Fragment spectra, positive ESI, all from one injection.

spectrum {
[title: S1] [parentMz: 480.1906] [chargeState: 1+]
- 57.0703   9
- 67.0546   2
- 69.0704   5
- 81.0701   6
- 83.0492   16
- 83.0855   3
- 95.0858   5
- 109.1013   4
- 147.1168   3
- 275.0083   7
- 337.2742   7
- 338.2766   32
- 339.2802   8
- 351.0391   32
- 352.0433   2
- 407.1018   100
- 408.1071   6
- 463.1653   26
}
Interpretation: Tentative composition C20H36NO8P2+. RT 5.9 min.
Possible structures for C20H32O8P2 [M+NH4]+ (probability): 17% COP1(=O)OCC2(CO1)COP(=O)(Oc1ccc(C(C)(C)C)cc1C(C)(C)C)OC2 (in silico) | 83% none of these
Peaks: 57.0703 C4H9+ | 69.0704 C5H9+ | 81.0701 C6H9+ | 83.0492 C5H7O+ | 95.0858 C7H11+ | 109.1013 C8H13+ | 275.0083 C6H13O8P2+ | 351.0391 C12H17O8P2+ | 407.1018 C16H25O8P2+ (C4H11N lost) | 463.1653 C20H33O8P2+ (NH3 lost)

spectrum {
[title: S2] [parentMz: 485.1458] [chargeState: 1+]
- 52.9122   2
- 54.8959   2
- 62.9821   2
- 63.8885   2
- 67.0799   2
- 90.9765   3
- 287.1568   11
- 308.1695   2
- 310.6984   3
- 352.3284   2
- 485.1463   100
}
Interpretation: Tentative composition C20H32NaO8P2+. Another ion of the same compound would help confirm this. RT 5.9 min.

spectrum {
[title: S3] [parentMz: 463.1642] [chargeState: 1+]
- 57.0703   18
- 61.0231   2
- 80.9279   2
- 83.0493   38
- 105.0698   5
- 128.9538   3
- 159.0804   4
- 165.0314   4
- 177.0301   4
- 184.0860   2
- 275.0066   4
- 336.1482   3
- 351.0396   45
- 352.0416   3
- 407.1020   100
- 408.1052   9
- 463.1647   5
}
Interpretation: C20H33O8P2+; most likely C20H32O8P2 as [M+H]+. No structure assigned. RT 5.9 min.
Possible structures for C20H32O8P2 [M+H]+ (probability): 16% COP1(=O)OCC2(CO1)COP(=O)(Oc1ccc(C(C)(C)C)cc1C(C)(C)C)OC2 (in silico) | 84% none of these
Peaks: 57.0703 C4H9+ | 83.0493 C5H7O+ | 105.0698 C8H9+ | 159.0804 C11H11O+ | 165.0314 C5H10O4P+ | 351.0396 C12H17O8P2+ | 407.1020 C16H25O8P2+ (C4H8 lost) | 463.1647 C20H33O8P2+ precursor
